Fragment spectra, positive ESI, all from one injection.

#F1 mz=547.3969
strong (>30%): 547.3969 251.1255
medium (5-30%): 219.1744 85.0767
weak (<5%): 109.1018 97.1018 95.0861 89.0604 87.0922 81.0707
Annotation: Low-mass fragments fit 95.0861 C7H11+, 89.0604 C4H9O2+, 85.0767 C4H9N2+, 81.0707 C6H9+. Elutes at 10.9 min.

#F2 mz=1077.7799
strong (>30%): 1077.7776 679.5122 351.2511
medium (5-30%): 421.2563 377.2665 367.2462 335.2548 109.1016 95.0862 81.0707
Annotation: Low-mass fragments fit 109.1016 C8H13+, 95.0862 C7H11+, 81.0707 C6H9+. Elutes at 11.2 min.

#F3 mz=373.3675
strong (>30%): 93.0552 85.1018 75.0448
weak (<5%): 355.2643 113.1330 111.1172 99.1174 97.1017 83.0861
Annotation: Ion C23H49O3+, likely [M+H]+ of C23H48O3; structure open. Likely class: Glycerolipids. Confidence 0.97. Elutes at 11.2 min.
Annotated peaks: 97.1017 = C7H13+ | 93.0552 = C3H9O3+ | 85.1018 = C6H13+ | 75.0448 = C3H7O2+

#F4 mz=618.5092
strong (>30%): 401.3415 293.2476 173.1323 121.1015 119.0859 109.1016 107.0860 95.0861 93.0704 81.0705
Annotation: Best ion formula, uncertain: C38H68NO5+. Confidence 0.56. Elutes at 11.3 min.
Annotated peaks: 401.3415 = C27H45O2+ | 293.2476 = C19H33O2+ | 173.1323 = C13H17+ | 121.1015 = C9H13+ | 119.0859 = C9H11+ | 109.1016 = C8H13+ | 107.0860 = C8H11+ | 95.0861 = C7H11+ | 93.0704 = C7H9+ | 81.0705 = C6H9+

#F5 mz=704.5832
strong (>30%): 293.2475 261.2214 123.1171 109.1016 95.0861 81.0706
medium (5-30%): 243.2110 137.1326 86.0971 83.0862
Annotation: Best ion formula, uncertain: C43H78NO6+. Confidence 0.55. Elutes at 11.5 min.
Annotated peaks: 293.2475 = C19H33O2+ | 261.2214 = C18H29O+ | 243.2110 = C18H27+ | 137.1326 = C10H17+ | 123.1171 = C9H15+ | 109.1016 = C8H13+ | 95.0861 = C7H11+ | 83.0862 = C6H11+ | 81.0706 = C6H9+

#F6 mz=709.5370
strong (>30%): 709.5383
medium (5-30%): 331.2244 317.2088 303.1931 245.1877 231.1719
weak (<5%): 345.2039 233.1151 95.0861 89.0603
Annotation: Low-mass fragments fit 95.0861 C7H11+, 89.0603 C4H9O2+. Elutes at 11.6 min.

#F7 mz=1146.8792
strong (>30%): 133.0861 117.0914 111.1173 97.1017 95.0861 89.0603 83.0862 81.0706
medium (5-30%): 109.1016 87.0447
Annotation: Low-mass fragments fit 133.0861 C6H13O3+, 117.0914 C6H13O2+, 111.1173 C8H15+, 109.1016 C8H13+, 97.1017 C7H13+, 95.0861 C7H11+, 89.0603 C4H9O2+, 87.0447 C4H7O2+, 83.0862 C6H11+, 81.0706 C6H9+. Commonly read as 133.0861 (polyethylene glycol unit), 89.0603 (polyethylene glycol unit), though other structures fit. Elutes at 11.7 min.

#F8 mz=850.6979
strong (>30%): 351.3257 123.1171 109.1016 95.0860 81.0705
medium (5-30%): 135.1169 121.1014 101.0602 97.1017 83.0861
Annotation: Low-mass fragments fit 135.1169 C10H15+, 123.1171 C9H15+, 121.1014 C9H13+, 109.1016 C8H13+, 101.0602 C5H9O2+, 97.1017 C7H13+, 95.0860 C7H11+, 83.0861 C6H11+, 81.0705 C6H9+. Elutes at 12.0 min.

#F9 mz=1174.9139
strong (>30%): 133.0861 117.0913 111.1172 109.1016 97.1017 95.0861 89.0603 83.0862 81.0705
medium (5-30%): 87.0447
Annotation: Low-mass fragments fit 133.0861 C6H13O3+, 117.0913 C6H13O2+, 111.1172 C8H15+, 109.1016 C8H13+, 97.1017 C7H13+, 95.0861 C7H11+, 89.0603 C4H9O2+, 87.0447 C4H7O2+, 83.0862 C6H11+, 81.0705 C6H9+. Commonly read as 133.0861 (polyethylene glycol unit), 89.0603 (polyethylene glycol unit), though other structures fit. Elutes at 12.3 min.

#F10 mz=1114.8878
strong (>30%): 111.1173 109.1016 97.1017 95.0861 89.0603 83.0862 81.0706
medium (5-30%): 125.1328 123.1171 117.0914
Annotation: Best ion formula, uncertain: C60H124NO16+. This ion alone may not settle the call. Confidence 0.52. Elutes at 13.7 min.
Annotated peaks: 125.1328 = C9H17+ | 123.1171 = C9H15+ | 117.0914 = C6H13O2+ | 111.1173 = C8H15+ | 109.1016 = C8H13+ | 97.1017 = C7H13+ | 95.0861 = C7H11+ | 83.0862 = C6H11+ | 81.0706 = C6H9+

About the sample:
Organism: Mus musculus
Mass spectrometer: Q Exactive
Preparation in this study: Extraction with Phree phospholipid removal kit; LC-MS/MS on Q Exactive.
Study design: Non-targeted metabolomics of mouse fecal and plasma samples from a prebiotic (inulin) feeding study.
Sample: treatment: inulin prebiotic; extract: Phree phospholipid removal kit; material: feces
Dataset: Plasma and Fecal Samples
